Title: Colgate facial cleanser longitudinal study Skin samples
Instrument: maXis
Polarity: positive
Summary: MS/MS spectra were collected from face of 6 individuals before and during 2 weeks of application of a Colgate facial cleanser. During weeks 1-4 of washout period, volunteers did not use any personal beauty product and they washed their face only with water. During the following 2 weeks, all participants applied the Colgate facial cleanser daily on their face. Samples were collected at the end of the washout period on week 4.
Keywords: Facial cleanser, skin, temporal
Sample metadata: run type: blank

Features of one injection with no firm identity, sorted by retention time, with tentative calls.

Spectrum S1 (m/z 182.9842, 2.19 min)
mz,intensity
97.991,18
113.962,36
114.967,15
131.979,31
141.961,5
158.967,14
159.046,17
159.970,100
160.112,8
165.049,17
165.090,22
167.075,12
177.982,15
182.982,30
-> Likely inorganic or metal-containing ion. A better scan would help confirm this. Estimated probability 0.77.

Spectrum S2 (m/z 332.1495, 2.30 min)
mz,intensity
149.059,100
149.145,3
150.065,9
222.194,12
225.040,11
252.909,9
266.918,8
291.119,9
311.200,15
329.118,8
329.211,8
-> Likely formula C18H18O5 ([M+NH4]+, ion C18H22NO5+). A better scan would help confirm this. Estimated probability 0.71.
Peak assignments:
149.059 = C9H9O2+
Possible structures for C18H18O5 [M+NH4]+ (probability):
Diethylene glycol dibenzoate, O=C(OCCOCCOC(=O)c1ccccc1)c1ccccc1: 32%
something else: 68%

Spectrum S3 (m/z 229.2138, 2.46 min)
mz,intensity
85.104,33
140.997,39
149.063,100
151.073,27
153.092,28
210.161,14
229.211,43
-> Ion formula probably C14H29O2+. A better scan would help confirm this. Much of the strong signal is not assigned to this ion.

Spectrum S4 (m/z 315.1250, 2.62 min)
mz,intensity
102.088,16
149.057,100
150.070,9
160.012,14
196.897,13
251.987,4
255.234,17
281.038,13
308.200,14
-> Ion formula C18H19O5+; adduct and structure open. A better scan would help confirm this. Much of the strong signal is not assigned to this ion.

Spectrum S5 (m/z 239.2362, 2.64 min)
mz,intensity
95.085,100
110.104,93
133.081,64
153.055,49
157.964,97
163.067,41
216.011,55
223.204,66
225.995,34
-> Likely formula C16H30O ([M+H]+, ion C16H31O+).

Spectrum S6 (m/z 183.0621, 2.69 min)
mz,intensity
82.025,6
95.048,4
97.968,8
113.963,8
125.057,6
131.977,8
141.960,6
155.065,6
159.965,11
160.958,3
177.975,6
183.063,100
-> Likely inorganic or metal-containing ion. A better scan would help confirm this. Estimated probability 0.53.

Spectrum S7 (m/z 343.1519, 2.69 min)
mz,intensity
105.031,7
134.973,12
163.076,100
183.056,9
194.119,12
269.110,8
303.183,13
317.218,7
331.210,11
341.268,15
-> Likely Di(propylene glycol) dibenzoate, CC(COCC(C)OC(=O)c1ccccc1)OC(=O)c1ccccc1 (C20H22O5, [M+H]+). Estimated probability 0.75.
Peak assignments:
163.076 = C10H11O2+
Possible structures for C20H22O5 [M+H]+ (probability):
Di(propylene glycol) dibenzoate, CC(COCC(C)OC(=O)c1ccccc1)OC(=O)c1ccccc1: 75%
something else: 25%

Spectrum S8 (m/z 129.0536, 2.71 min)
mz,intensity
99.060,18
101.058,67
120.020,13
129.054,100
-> Ion formula probably C6H9O3+. A better scan would help confirm this. Estimated probability 0.86.
Peak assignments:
129.054 = C6H9O3+ (precursor)
101.058 = C5H9O2+
Possible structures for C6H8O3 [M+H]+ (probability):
Furaneol, CC1=C(O)C(=O)C(C)O1: 12%
3-ethenyl-1,4-dioxan-2-one, C=CC1OCCOC1=O: 4%
5-hydroxy-3,4-dimethyl-3H-furan-2-one, CC1=C(O)OC(=O)C1C: 4%
something else: 80%

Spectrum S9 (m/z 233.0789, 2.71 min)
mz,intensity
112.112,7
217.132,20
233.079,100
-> Ion formula C11H14NaO4+; adduct and structure open. A better scan would help confirm this.

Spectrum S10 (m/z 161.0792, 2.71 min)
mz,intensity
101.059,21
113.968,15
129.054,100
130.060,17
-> Likely formula C7H12O4 ([M+H]+, ion C7H13O4+). Estimated probability 0.86.
Peak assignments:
129.054 = C6H9O3+
101.059 = C5H9O2+

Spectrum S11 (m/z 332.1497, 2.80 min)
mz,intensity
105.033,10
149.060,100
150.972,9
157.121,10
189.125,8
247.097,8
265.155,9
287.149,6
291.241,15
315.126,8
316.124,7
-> Likely Diethylene glycol dibenzoate, O=C(OCCOCCOC(=O)c1ccccc1)c1ccccc1 or a close isomer (C18H18O5, [M+NH4]+). Class: Benzene and substituted derivatives. Estimated probability 0.75.
Peak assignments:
247.097 = C14H15O4+
157.121 = C9H17O2+
149.060 = C9H9O2+
105.033 = C7H5O+
Possible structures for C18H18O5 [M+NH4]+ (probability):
Diethylene glycol dibenzoate, O=C(OCCOCCOC(=O)c1ccccc1)c1ccccc1: 41%
something else: 59%

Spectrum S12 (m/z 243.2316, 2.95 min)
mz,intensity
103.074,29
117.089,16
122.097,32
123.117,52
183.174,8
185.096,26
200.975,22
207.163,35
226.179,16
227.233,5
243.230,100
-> Likely formula C15H30O2 ([M+H]+, ion C15H31O2+).

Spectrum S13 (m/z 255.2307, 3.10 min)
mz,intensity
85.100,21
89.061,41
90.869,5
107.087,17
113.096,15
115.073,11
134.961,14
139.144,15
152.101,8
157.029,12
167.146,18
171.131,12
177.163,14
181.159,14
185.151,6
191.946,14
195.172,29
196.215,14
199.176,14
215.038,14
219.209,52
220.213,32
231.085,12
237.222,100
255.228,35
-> Likely formula C16H30O2 ([M+H]+, ion C16H31O2+).

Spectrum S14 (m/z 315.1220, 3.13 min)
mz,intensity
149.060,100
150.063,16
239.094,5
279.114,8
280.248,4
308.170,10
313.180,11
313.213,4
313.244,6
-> Likely formula C18H18O5 ([M+H]+, ion C18H19O5+). A better scan would help confirm this. Estimated probability 0.76.
Peak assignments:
149.060 = C9H9O2+

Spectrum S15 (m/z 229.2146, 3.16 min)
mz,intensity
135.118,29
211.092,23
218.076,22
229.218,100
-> Ion formula probably C14H29O2+. A better scan would help confirm this.
